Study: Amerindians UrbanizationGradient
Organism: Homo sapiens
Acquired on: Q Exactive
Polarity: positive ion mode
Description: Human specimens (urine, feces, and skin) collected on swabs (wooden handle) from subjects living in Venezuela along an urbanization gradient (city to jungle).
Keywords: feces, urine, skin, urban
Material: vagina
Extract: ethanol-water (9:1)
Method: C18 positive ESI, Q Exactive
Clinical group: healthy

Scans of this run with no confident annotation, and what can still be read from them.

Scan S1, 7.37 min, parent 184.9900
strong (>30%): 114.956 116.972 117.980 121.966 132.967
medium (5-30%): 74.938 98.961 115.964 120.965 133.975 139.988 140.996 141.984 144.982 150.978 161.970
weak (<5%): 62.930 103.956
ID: Reads as inorganic or metal-containing ion.

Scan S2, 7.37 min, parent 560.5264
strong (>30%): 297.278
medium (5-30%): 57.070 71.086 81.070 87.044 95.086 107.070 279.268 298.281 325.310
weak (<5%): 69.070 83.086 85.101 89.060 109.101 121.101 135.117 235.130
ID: By mass alone: 107.070 C4H11O3+, 95.086 C7H11+, 87.044 C4H7O2+, 81.070 C6H9+, 57.070 C4H9+. Ranked ion formulas (unconfirmed): C33H70NO5+ 0.22. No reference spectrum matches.

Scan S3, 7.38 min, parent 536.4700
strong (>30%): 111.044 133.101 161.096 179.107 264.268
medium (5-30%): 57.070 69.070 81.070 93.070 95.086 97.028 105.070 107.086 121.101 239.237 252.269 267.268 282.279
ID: Tentative composition C33H62NO4+.

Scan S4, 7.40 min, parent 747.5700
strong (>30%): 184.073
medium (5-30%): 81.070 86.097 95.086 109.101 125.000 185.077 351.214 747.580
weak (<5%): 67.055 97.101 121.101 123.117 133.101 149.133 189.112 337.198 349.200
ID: By mass alone: 109.101 C8H13+, 95.086 C7H11+, 86.097 C5H12N+, 81.070 C6H9+. No confident formula. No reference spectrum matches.

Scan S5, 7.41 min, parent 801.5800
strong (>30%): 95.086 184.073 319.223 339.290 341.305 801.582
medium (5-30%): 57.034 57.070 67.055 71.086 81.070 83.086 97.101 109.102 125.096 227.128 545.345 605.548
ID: By mass alone: 97.101 C7H13+, 95.086 C7H11+, 81.070 C6H9+, 71.086 C5H11+, 57.070 C4H9+. No confident formula. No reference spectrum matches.

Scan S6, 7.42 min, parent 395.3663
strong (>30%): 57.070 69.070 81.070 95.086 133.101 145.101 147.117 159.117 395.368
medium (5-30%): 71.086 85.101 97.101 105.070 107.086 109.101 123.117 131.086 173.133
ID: C29H47+; most likely C29H50O2 as [M+H-2H2O]+. No structure assigned.

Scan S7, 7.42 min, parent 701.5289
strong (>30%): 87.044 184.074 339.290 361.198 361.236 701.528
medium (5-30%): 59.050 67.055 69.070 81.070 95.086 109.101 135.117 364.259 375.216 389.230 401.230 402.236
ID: By mass alone: 109.101 C8H13+, 95.086 C7H11+, 87.044 C4H7O2+, 81.070 C6H9+, 59.050 C3H7O+. No confident formula. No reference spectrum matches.

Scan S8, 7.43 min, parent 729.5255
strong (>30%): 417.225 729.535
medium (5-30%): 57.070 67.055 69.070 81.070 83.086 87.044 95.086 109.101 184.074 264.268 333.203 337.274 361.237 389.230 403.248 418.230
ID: By mass alone: 109.101 C8H13+, 95.086 C7H11+, 87.044 C4H7O2+, 83.086 C6H11+, 81.070 C6H9+. No confident formula. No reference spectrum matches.

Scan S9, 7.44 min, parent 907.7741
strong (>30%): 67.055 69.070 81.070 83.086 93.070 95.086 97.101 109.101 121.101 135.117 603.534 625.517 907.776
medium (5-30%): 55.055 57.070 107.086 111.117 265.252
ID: Probably CAR 20:1, C27H51NO4, as [2M+H]+. Another ion of the same compound would help confirm this.

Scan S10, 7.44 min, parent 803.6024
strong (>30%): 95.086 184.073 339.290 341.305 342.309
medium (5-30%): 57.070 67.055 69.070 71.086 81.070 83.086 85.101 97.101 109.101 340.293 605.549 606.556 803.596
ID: By mass alone: 109.101 C8H13+, 95.086 C7H11+, 81.070 C6H9+, 71.086 C5H11+, 57.070 C4H9+. No confident formula. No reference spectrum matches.

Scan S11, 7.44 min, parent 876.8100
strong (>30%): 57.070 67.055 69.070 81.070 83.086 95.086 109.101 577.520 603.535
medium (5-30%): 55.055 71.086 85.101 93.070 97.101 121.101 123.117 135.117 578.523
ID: By mass alone: 109.101 C8H13+, 95.086 C7H11+, 83.086 C6H11+, 81.070 C6H9+, 69.070 C5H9+. No confident formula. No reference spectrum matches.

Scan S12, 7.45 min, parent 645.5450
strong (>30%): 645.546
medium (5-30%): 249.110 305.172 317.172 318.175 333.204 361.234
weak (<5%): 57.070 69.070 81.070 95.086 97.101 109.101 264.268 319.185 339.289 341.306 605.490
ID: By mass alone: 97.101 C7H13+, 95.086 C7H11+, 81.070 C6H9+, 69.070 C5H9+, 57.070 C4H9+. No confident formula. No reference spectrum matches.

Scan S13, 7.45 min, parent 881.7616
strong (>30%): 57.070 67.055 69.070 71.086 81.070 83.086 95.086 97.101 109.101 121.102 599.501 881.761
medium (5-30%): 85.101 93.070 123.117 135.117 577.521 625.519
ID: C55H102NaO6+; most likely C55H102O6 as [M+Na]+. No structure assigned. Class: Glycerolipids.

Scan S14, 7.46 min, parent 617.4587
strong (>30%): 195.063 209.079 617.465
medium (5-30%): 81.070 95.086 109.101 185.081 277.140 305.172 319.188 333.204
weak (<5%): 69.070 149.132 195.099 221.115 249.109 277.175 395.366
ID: By mass alone: 109.101 C8H13+, 95.086 C7H11+, 81.070 C6H9+. No confident formula. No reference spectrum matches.

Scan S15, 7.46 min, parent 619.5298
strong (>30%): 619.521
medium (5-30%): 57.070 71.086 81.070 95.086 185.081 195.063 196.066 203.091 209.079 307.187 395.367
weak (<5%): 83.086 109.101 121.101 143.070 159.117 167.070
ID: By mass alone: 159.117 C12H15+, 95.086 C7H11+, 81.070 C6H9+, 71.086 C5H11+, 57.070 C4H9+. No confident formula. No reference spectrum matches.

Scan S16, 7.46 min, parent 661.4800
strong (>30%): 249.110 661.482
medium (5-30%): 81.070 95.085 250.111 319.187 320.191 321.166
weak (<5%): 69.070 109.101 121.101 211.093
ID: By mass alone: 95.085 C7H11+, 81.070 C6H9+. Ranked ion formulas (unconfirmed): C38H65N2O7+ 0.14. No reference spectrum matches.

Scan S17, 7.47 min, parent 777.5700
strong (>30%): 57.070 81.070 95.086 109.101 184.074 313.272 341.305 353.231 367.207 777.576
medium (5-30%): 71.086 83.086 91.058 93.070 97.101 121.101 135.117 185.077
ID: By mass alone: 109.101 C8H13+, 95.086 C7H11+, 81.070 C6H9+, 71.086 C5H11+, 57.070 C4H9+. No confident formula. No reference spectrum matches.

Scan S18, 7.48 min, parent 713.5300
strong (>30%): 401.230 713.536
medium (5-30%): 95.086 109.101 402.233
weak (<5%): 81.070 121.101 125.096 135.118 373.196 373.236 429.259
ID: By mass alone: 109.101 C8H13+, 95.086 C7H11+. Ranked ion formulas (unconfirmed): C39H73N2O9+ 0.19. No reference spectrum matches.

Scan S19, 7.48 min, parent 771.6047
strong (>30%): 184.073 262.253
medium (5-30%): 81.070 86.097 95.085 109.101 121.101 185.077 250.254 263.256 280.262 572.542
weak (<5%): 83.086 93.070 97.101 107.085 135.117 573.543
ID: Probably PE-Cer 41:3;O3, C43H83N2O7P, as [M+H]+.

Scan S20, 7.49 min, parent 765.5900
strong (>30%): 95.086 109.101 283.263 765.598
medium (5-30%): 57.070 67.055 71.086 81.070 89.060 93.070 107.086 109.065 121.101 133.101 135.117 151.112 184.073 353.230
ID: By mass alone: 109.101 C8H13+, 95.086 C7H11+, 81.070 C6H9+, 67.055 C5H7+, 57.070 C4H9+. No confident formula. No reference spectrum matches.

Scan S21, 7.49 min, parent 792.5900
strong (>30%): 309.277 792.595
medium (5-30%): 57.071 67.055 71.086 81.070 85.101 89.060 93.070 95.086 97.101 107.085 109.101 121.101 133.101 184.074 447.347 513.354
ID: C46H83NO7P+; most likely C46H82NO7P as [M+H]+. No structure assigned. Class: Glycerophospholipids. A better scan would help confirm this.

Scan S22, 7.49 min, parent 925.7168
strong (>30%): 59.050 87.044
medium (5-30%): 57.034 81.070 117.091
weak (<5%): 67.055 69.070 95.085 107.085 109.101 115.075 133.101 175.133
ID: By mass alone: 87.044 C4H7O2+, 81.070 C6H9+, 59.050 C3H7O+, 57.034 C3H5O+. No confident formula. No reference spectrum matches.

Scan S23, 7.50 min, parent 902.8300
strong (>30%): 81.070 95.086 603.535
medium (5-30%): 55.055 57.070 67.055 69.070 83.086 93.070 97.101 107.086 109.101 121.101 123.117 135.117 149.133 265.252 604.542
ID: By mass alone: 109.101 C8H13+, 95.086 C7H11+, 83.086 C6H11+, 81.070 C6H9+, 69.070 C5H9+. No confident formula. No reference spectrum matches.

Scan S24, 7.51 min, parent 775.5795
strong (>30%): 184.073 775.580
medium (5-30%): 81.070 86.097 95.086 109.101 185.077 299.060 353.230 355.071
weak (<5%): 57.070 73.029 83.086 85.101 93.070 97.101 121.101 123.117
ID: Tentative composition C45H80N2O6P+. A better scan would help confirm this.

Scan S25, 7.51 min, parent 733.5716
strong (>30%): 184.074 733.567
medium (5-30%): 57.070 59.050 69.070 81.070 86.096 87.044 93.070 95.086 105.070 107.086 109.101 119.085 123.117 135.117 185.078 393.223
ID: By mass alone: 107.086 C8H11+, 95.086 C7H11+, 87.044 C4H7O2+, 81.070 C6H9+, 59.050 C3H7O+. No confident formula. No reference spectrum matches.
